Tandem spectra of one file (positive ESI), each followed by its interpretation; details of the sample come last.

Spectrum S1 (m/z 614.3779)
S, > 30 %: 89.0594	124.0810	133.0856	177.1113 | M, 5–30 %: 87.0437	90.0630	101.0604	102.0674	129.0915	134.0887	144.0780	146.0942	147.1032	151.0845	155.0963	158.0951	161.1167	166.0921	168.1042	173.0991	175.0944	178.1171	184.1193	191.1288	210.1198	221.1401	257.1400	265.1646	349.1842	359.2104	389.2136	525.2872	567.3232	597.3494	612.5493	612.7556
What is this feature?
By mass alone: 129.0915 C7H13O2+, 101.0604 C5H9O2+, 89.0594 C4H9O2+, 87.0437 C4H7O2+. Commonly read as 89.0594 (polyethylene glycol unit), though other structures fit. Observed at 5.6 min.

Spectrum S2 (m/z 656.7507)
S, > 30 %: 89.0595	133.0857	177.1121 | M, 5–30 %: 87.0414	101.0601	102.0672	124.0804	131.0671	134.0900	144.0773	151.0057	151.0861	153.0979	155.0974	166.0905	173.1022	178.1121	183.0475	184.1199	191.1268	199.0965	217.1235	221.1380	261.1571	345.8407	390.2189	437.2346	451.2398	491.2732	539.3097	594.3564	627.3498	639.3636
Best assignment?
By mass alone: 101.0601 C5H9O2+, 89.0595 C4H9O2+. Commonly read as 89.0595 (polyethylene glycol unit), though other structures fit. Observed at 5.6 min.

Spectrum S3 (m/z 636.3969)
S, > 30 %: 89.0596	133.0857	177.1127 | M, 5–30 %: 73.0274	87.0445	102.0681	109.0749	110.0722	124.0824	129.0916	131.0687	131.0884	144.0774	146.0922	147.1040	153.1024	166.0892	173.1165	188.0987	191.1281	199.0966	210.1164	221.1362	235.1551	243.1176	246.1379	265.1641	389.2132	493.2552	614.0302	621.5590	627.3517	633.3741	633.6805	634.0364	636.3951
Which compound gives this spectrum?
By mass alone: 153.1024 C8H13N2O+, 146.0922 C5H12N3O2+, 129.0916 C7H13O2+, 89.0596 C4H9O2+, 87.0445 C4H7O2+. Commonly read as 89.0596 (polyethylene glycol unit), though other structures fit. Observed at 5.5 min.

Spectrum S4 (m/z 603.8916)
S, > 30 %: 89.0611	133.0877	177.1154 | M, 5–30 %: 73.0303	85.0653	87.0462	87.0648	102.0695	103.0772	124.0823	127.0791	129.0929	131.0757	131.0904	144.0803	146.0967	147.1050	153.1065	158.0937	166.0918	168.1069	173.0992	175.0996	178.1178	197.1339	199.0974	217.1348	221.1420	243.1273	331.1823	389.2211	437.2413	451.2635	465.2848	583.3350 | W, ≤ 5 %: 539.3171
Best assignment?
By mass alone: 146.0967 C10H12N+, 144.0803 C10H10N+, 85.0653 C5H9O+. Observed at 5.5 min.

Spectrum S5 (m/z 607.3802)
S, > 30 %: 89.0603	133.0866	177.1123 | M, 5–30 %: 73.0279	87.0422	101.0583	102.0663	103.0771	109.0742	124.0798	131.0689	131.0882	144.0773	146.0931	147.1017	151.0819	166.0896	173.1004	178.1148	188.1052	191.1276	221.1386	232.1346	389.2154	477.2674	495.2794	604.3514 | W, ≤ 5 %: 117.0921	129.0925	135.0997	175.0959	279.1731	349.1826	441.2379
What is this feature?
By mass alone: 147.1017 C7H15O3+, 102.0663 C3H8N3O+, 89.0603 C4H9O2+, 73.0279 C3H5O2+. Commonly read as 89.0603 (polyethylene glycol unit), though other structures fit. Observed at 5.6 min.

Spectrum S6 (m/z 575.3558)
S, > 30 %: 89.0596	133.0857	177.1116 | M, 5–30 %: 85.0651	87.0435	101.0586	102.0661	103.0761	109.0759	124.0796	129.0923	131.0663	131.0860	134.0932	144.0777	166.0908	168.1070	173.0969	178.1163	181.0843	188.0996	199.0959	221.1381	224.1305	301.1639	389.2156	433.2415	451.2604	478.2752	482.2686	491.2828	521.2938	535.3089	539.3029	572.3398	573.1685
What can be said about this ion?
By mass alone: 131.0860 C10H11+, 109.0759 C6H9N2+, 103.0761 C5H11O2+, 102.0661 C3H8N3O+, 89.0596 C4H9O2+, 87.0435 C4H7O2+, 85.0651 C5H9O+. Commonly read as 89.0596 (polyethylene glycol unit), though other structures fit. Observed at 5.6 min.

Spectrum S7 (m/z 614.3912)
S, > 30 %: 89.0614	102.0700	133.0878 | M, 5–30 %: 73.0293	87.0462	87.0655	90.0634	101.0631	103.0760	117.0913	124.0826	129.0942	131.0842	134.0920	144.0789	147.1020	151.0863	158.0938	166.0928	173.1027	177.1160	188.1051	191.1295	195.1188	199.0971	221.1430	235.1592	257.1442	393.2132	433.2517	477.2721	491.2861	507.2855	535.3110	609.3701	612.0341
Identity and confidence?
Ion formula probably C32H56NO10+. Observed at 5.5 min.

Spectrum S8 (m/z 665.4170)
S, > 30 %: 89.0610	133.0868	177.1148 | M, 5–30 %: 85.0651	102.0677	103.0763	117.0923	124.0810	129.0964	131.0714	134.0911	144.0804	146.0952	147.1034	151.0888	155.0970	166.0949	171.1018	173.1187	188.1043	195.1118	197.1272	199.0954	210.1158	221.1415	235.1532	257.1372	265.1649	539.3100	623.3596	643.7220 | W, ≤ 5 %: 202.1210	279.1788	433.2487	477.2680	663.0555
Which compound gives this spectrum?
By mass alone: 171.1018 C9H15O3+, 144.0804 C10H10N+, 85.0651 C5H9O+. Observed at 5.5 min.

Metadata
Species: Homo sapiens
MS platform: maXis
Sample: time: time point 2; material: saliva; treatment: after tooth brushing; extract: methanol
Data set: SEED - Saliva Metabolomics
MassIVE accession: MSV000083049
